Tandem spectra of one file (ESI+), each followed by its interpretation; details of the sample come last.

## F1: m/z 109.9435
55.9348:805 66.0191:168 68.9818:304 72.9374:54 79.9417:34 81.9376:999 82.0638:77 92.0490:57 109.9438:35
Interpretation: Likely inorganic or metal-containing ion.

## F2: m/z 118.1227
44.0501:565[C2H6N+ (loss of C4H10O)] 45.0343:347[C2H5O+ (loss of C4H11N)] 46.0663:47 58.0654:839[C3H8N+ (loss of C3H8O)] 59.0732:999 67.9343:42 71.9293:170 72.0811:340[C4H10N+ (loss of C2H6O)] 72.9368:398 73.9383:86 74.0967:194[C4H12N+ (loss of C2H4O)] 89.9338:51 100.1117:345[C6H14N+ (loss of H2O)] 118.1227:208[precursor]
Interpretation: Likely N,N-Diethylethanolamine, CCN(CC)CCO (C6H15NO, [M+H]+).
Possible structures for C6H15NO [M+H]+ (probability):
N,N-Diethylethanolamine, CCN(CC)CCO (0.83)
none of these (0.17)

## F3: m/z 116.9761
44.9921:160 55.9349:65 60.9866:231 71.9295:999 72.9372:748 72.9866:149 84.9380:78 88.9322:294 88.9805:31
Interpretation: Likely inorganic or metal-containing ion.

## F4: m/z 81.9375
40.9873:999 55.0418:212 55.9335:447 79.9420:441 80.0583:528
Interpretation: Likely inorganic or metal-containing ion.

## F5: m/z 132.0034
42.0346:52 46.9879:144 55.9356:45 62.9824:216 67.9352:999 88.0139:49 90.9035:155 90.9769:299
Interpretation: Likely inorganic or metal-containing ion.

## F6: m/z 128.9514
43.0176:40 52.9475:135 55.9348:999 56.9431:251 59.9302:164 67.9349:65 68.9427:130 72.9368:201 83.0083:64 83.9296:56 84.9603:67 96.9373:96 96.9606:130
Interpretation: Likely inorganic or metal-containing ion.

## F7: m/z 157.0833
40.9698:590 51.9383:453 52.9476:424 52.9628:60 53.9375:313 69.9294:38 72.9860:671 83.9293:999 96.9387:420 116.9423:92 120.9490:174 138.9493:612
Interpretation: Likely inorganic or metal-containing ion.

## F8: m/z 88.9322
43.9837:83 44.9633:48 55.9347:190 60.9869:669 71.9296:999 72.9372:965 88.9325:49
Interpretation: Likely inorganic or metal-containing ion.

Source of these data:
Organism or sample type: Homo sapiens
Acquired on: 6545 Q-TOF LC/MS
Study: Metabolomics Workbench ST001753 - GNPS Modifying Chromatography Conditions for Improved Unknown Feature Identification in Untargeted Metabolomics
